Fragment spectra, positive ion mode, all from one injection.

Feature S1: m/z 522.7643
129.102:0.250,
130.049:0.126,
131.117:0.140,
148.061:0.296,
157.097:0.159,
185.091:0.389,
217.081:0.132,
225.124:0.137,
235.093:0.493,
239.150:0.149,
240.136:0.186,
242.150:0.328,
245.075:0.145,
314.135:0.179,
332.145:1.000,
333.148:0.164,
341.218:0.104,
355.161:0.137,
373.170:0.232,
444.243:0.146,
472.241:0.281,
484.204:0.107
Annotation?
By mass alone: 157.097 C7H13N2O2+, 130.049 C5H8NO3+, 129.102 C6H13N2O+. Elutes at 218 s.

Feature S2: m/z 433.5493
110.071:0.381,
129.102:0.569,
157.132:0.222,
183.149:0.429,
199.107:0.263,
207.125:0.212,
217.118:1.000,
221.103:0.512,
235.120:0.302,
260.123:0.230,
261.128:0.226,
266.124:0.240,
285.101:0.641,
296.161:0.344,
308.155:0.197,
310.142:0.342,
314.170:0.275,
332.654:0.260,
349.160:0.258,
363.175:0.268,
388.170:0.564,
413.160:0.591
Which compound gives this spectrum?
By mass alone: 129.102 C6H13N2O+. Elutes at 218 s.

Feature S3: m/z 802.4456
147.076:0.063 = C5H11N2O3+,
183.148:0.032,
233.129:0.035,
244.129:1.000,
245.132:0.121,
261.124:0.069,
281.196:0.038,
299.208:0.104,
396.260:0.036,
407.191:0.059,
504.245:0.307,
505.248:0.094,
531.329:0.038,
559.322:0.186,
560.326:0.064,
603.315:0.041,
802.445:0.547 = C38H60N9O10+ (precursor)
Which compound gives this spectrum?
[M+H]+ of C38H59N9O10; a weak lead is CC(NC(=O)C(N)CCCCN)C(=O)NC(C(=O)N1CCCC1C(=O)NC(Cc1ccc(O)cc1)C(=O)N1CCCC1C(=O)NC(CCC(N)=O)C(=O)O)C(C)C or something close to it. Elutes at 224 s.
Chance of each structure for C38H59N9O10 [M+H]+: CC(NC(=O)C(N)CCCCN)C(=O)NC(C(=O)N1CCCC1C(=O)NC(Cc1ccc(O)cc1)C(=O)N1CCCC1C(=O)NC(CCC(N)=O)C(=O)O)C(C)C, p=52%; CC(N)C(=O)NC(CCCCN)C(=O)NC(C(=O)N1CCCC1C(=O)NC(Cc1ccc(O)cc1)C(=O)N1CCCC1C(=O)NC(CCC(N)=O)C(=O)O)C(C)C (in silico), p=4%; not listed, p=44%

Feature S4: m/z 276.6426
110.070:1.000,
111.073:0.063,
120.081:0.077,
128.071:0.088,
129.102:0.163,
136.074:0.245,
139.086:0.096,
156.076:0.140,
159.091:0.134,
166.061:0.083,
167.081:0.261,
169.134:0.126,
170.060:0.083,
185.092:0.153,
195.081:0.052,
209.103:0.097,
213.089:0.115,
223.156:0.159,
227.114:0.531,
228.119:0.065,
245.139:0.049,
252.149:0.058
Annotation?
Not annotated. Elutes at 224 s.

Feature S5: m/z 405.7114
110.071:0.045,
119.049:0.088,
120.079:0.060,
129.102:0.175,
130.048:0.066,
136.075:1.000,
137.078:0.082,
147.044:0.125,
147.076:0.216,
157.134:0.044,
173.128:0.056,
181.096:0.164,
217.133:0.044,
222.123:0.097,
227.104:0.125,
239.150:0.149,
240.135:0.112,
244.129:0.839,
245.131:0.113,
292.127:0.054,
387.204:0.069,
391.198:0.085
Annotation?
By mass alone: 147.076 C5H11N2O3+, 136.075 C8H10NO+, 129.102 C6H13N2O+. Possible markers: 136.075 (tyrosine immonium). Elutes at 226 s.

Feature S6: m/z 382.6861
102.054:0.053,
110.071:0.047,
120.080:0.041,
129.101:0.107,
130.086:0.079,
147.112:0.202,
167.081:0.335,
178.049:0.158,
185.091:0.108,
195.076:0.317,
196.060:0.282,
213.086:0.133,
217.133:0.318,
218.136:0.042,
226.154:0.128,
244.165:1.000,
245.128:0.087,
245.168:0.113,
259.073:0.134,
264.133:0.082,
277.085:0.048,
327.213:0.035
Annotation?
By mass alone: 167.081 C8H11N2O2+, 147.112 C6H15N2O2+, 130.086 C6H12NO2+, 102.054 C4H8NO2+. Elutes at 227 s.

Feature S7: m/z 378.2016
110.071:0.032,
116.070:0.233 = C5H10NO2+,
129.102:0.049 = C6H13N2O+,
136.075:1.000 = C8H10NO+,
137.078:0.058,
190.121:0.038,
235.143:0.275 = C13H19N2O2+ (loss of C6H9NO3),
236.148:0.030
What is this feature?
[M+H]+ of C19H27N3O5; probably Tyr-Val-Pro, CC(C)C(NC(=O)C(N)Cc1ccc(O)cc1)C(=O)N1CCCC1C(=O)O or a near isomer. Elutes at 227 s.
Chance of each structure for C19H27N3O5 [M+H]+: Tyr-Val-Pro, CC(C)C(NC(=O)C(N)Cc1ccc(O)cc1)C(=O)N1CCCC1C(=O)O, p=78%; not listed, p=22%

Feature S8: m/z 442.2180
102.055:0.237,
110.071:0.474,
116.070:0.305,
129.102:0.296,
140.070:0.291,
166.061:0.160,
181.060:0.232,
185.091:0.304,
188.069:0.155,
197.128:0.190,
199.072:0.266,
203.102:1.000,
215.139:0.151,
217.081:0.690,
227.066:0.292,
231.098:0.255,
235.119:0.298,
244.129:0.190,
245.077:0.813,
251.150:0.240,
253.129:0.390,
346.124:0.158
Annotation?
By mass alone: 140.070 C7H10NO2+, 129.102 C6H13N2O+, 116.070 C5H10NO2+, 110.071 C5H8N3+, 102.055 C4H8NO2+. Possible markers: 110.071 (histidine immonium). Tentative formulas, best first: C20H32N3O8+ (91% of fragment height). Elutes at 231 s.

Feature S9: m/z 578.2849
130.086:0.058 = C6H12NO2+,
155.081:0.061 = C7H11N2O2+,
167.081:0.064 = C8H11N2O2+,
175.107:0.081 = C7H15N2O3+,
181.096:0.080 = C9H13N2O2+,
185.091:0.261 = C8H13N2O3+,
195.076:0.050 = C9H11N2O3+,
203.102:0.149 = C8H15N2O4+,
229.154:1.000 = C11H21N2O3+,
230.157:0.108,
245.095:0.073,
249.089:0.050,
259.074:0.141,
267.133:0.095 = C13H19N2O4+,
268.129:0.158,
288.102:0.054,
312.192:0.209,
332.126:0.177 = C13H22N3O5S+,
350.137:0.150 = C13H24N3O6S+,
358.178:0.081 = C16H28N3O4S+,
376.189:0.229 = C16H30N3O5S+,
514.284:0.181 = C23H40N5O8+ (loss of CH4OS)
Which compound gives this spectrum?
Likely formula C24H43N5O9S ([M+H]+, ion C24H44N5O9S+). Elutes at 233 s.

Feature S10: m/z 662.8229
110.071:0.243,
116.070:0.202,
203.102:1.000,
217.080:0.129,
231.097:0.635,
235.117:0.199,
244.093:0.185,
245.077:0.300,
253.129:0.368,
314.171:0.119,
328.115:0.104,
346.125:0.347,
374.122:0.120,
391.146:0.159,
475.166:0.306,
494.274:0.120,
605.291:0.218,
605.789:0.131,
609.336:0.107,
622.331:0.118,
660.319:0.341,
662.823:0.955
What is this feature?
By mass alone: 116.070 C5H10NO2+, 110.071 C5H8N3+. Possible markers: 110.071 (histidine immonium). Elutes at 235 s.

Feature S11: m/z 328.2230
110.070:0.131 = C5H8N3+,
116.070:0.799 = C5H10NO2+,
120.080:0.057 = C8H10N+,
129.101:0.128 = C6H13N2O+ (loss of C10H17NO3),
132.100:0.040,
136.076:0.049 = C8H10NO+ (loss of C8H20N2O3),
141.104:0.037,
147.110:0.072,
155.082:0.043,
156.077:0.058,
169.133:0.059 = C9H17N2O+ (loss of C7H13NO3),
175.113:0.057,
183.149:0.595,
184.154:0.069,
185.164:1.000 = C10H21N2O+ (loss of C6H9NO3),
186.167:0.100,
211.142:0.040,
213.157:0.083,
215.140:0.042,
221.103:0.045,
229.155:0.303 = C11H21N2O3+ (loss of C5H9NO),
244.164:0.081 = C11H22N3O3+ (loss of C5H8O)
What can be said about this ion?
[M+H]+ of C16H29N3O4; a weak lead is Ile-Val-Pro, CCC(C)C(N)C(=O)NC(C(=O)N1CCCC1C(=O)O)C(C)C or something close to it. Elutes at 237 s.
Chance of each structure for C16H29N3O4 [M+H]+: Val-Leu-Pro, CC(C)CC(NC(=O)C(N)C(C)C)C(=O)N1CCCC1C(=O)O, p=11%; Val-Ile-Pro, CCC(C)C(NC(=O)C(N)C(C)C)C(=O)N1CCCC1C(=O)O, p=10%; Ile-Val-Pro, CCC(C)C(N)C(=O)NC(C(=O)N1CCCC1C(=O)O)C(C)C, p=5%; not listed, p=74%

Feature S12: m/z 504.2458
110.070:0.131 = C5H8N3+,
120.081:0.123,
129.101:0.319 = C6H13N2O+,
136.077:0.140,
147.075:0.382 = C5H11N2O3+,
173.130:0.110,
185.092:0.242,
187.108:0.196,
201.122:0.195 = C9H17N2O3+,
213.088:0.189 = C12H11N3O+•,
217.081:0.196 = C8H13N2O5+,
226.117:0.206 = C10H16N3O3+,
226.153:0.108 = C11H20N3O2+,
227.102:0.233 = C10H15N2O4+,
229.118:0.504,
233.127:0.351 = C13H17N2O2+,
241.082:0.092 = C10H13N2O5+,
244.129:1.000,
244.163:0.112 = C11H22N3O3+,
245.132:0.116,
257.111:0.152 = C11H17N2O5+,
259.088:0.095
Identity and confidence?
Tentative composition C24H34N5O7+. This scan alone may not settle the call. Elutes at 239 s.

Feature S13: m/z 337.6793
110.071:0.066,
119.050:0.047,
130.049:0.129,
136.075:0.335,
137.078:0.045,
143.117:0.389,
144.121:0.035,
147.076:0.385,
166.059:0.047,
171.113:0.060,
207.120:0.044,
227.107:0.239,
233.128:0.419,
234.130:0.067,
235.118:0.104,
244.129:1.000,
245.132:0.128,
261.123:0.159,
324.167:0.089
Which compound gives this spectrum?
By mass alone: 136.075 C8H10NO+, 130.049 C5H8NO3+, 110.071 C5H8N3+. Possible markers: 136.075 (tyrosine immonium). Elutes at 239 s.

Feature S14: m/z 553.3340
147.076:0.151 = C5H11N2O3+,
183.148:0.129 = C10H19N2O+,
197.128:0.032,
203.102:0.037,
211.144:0.256 = C11H19N2O2+,
227.102:0.064 = C10H15N2O4+,
244.129:1.000 = C10H18N3O4+,
245.131:0.122,
310.212:0.037,
553.333:0.077 = C26H45N6O7+ (precursor)
Identity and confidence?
[M+H]+ of C26H44N6O7; a weak lead is CC(C)CC(N)C(=O)N1CCCC1C(=O)NC(C(=O)N1CCCC1C(=O)NC(CCC(N)=O)C(=O)O)C(C)C or something close to it. Elutes at 243 s.
Chance of each structure for C26H44N6O7 [M+H]+: CC(C)CC(N)C(=O)N1CCCC1C(=O)NC(C(=O)N1CCCC1C(=O)NC(CCC(N)=O)C(=O)O)C(C)C, p=54%; CCC(C)C(N)C(=O)N1CCCC1C(=O)NC(C(=O)N1CCCC1C(=O)NC(CCC(N)=O)C(=O)O)C(C)C (in silico), p=7%; not listed, p=39%

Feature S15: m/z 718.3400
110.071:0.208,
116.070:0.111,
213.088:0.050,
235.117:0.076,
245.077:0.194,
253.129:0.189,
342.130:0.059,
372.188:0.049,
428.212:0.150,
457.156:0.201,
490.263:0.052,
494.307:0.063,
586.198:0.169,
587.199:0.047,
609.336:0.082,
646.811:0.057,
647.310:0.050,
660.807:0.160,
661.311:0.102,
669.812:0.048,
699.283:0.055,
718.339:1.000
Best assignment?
By mass alone: 116.070 C5H10NO2+, 110.071 C5H8N3+. Possible markers: 110.071 (histidine immonium). Elutes at 248 s.

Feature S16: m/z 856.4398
155.081:0.054 = C7H11N2O2+,
186.122:0.107 = C8H16N3O2+,
214.118:0.079 = C9H16N3O3+,
247.128:0.039,
256.129:0.046,
284.124:0.617,
285.127:0.076,
369.212:0.226,
370.215:0.044,
397.208:0.604,
398.211:0.121,
468.282:0.080,
496.276:0.302,
497.236:0.059,
497.279:0.082,
610.318:0.137,
611.320:0.040,
643.328:1.000,
644.332:0.321,
645.336:0.071,
709.387:0.066,
856.442:0.161 = C37H62N9O14+ (precursor)
Which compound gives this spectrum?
Likely formula C37H61N9O14 ([M+H]+, ion C37H62N9O14+). Elutes at 252 s.
Chance of each structure for C37H61N9O14 [M+H]+: CCC(C)C(NC(=O)C(CCC(=O)O)NC(=O)CNC(=O)C1CCCN1C(=O)C(NC(=O)C(N)CC(N)=O)C(C)C)C(=O)NC(C(=O)NC(CCC(=O)O)C(=O)O)C(C)C (in silico), p=7%; CC(C)CC(NC(=O)C(CCC(=O)O)NC(=O)CNC(=O)C1CCCN1C(=O)C(NC(=O)C(N)CC(N)=O)C(C)C)C(=O)NC(C(=O)NC(CCC(=O)O)C(=O)O)C(C)C (in silico), p=4%; not listed, p=89%

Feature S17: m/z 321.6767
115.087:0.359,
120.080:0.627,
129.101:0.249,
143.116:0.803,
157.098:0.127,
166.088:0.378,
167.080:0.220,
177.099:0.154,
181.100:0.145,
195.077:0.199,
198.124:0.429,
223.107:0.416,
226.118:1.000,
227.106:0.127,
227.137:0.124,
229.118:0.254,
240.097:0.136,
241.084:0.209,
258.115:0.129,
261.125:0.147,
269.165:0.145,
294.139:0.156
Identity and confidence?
By mass alone: 120.080 C8H10N+, 115.087 C5H11N2O+. Possible markers: 120.080 (phenylalanine immonium). Elutes at 253 s.

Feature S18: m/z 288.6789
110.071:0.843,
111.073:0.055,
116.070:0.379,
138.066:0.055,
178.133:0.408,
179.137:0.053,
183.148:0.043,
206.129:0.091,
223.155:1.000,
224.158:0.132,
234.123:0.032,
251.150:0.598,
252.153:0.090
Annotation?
No confident match or formula. Elutes at 255 s.

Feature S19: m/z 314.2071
98.101:0.089,
110.070:0.111,
112.086:0.085 = C5H10N3+,
112.112:0.270 = C7H14N+,
120.080:0.201 = C8H10N+ (loss of C7H18N2O4),
129.100:0.151,
130.064:0.247 = C9H8N+ (loss of C6H20N2O4),
132.101:0.102 = C6H14NO2+ (loss of C9H14N2O2),
155.118:1.000 = C8H15N2O+ (loss of C7H13NO3),
156.120:0.127,
157.132:0.711 = C8H17N2O+ (loss of C7H11NO3),
159.091:0.138 = C10H11N2+ (loss of C5H17NO4),
169.134:0.207 = C9H17N2O+ (loss of C6H11NO3),
178.137:0.129,
185.129:0.122 = C9H17N2O2+ (loss of C6H11NO2),
197.134:0.107,
201.124:0.651,
202.130:0.126,
203.140:0.157,
226.153:0.087,
241.126:0.082,
253.164:0.097
Annotation?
The ion is C15H28N3O4+. This scan alone may not settle the call. Elutes at 259 s.

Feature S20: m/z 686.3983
112.087:0.022 = C5H10N3+,
155.082:0.022,
157.108:0.034 = C6H13N4O+,
169.108:0.048 = C7H13N4O+,
197.103:0.073 = C8H13N4O2+,
214.129:0.021 = C8H16N5O2+,
215.137:0.031 = C10H19N2O3+,
229.155:0.146 = C11H21N2O3+,
230.113:0.134,
243.134:0.128,
244.134:0.023,
356.218:0.052 = C18H26N7O+,
413.230:0.064 = C25H33O5+,
428.215:0.024,
430.257:0.021,
441.223:0.027,
556.290:0.044,
573.314:0.120,
574.317:0.032,
669.372:0.145 = C33H49N8O7+ (loss of NH3),
670.374:0.052,
686.398:1.000 = C33H52N9O7+ (precursor)
What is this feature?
[M+H]+ of C33H51N9O7; a weak lead is CCC(C)C(NC(=O)C1CCCN1C(=O)C(Cc1ccccc1)NC(=O)C1CCCN1C(=O)CNC(=O)C(N)CCCNC(=N)N)C(=O)O or something close to it. Class: Polypeptides. Elutes at 267 s.
Chance of each structure for C33H51N9O7 [M+H]+: CCC(C)C(NC(=O)C1CCCN1C(=O)C(Cc1ccccc1)NC(=O)C1CCCN1C(=O)CNC(=O)C(N)CCCNC(=N)N)C(=O)O, p=63%; CC(C)CC(NC(=O)C1CCCN1C(=O)C(Cc1ccccc1)NC(=O)C1CCCN1C(=O)CNC(=O)C(N)CCCNC(=N)N)C(=O)O (in silico), p=3%; not listed, p=34%

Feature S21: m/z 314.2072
98.096:0.117 = C6H12N+,
112.112:0.244 = C7H14N+,
113.116:0.040,
141.139:0.074,
144.101:0.032,
155.117:1.000 = C8H15N2O+ (loss of C7H13NO3),
156.120:0.105,
169.133:0.148 = C9H17N2O+ (loss of C6H11NO3),
197.128:0.062 = C10H17N2O2+ (loss of C5H11NO2),
201.123:0.688 = C9H17N2O3+ (loss of C6H11NO),
202.129:0.078
Which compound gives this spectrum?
Likely formula C15H27N3O4 ([M+H]+, ion C15H28N3O4+). Elutes at 269 s.

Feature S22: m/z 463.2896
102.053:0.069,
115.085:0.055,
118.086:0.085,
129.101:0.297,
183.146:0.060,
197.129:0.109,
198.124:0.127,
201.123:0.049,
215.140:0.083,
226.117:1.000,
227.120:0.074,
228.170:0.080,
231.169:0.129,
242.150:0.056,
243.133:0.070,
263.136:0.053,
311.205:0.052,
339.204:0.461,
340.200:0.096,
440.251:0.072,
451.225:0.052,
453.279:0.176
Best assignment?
By mass alone: 118.086 C5H12NO2+, 115.085 C5H11N2O+. Elutes at 270 s.

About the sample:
Species: Staphylococcus aureus
Instrument: maXis
Preparation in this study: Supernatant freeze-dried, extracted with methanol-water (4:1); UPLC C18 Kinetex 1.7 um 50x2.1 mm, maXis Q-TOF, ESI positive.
Time: day 6
Treatment: monoculture
Strain: JE2
Material: culture supernatant
Medium: BHI broth, anaerobic
Extract: methanol-water (4:1)
Data set: C.acnes and S.aureus BHI coculture
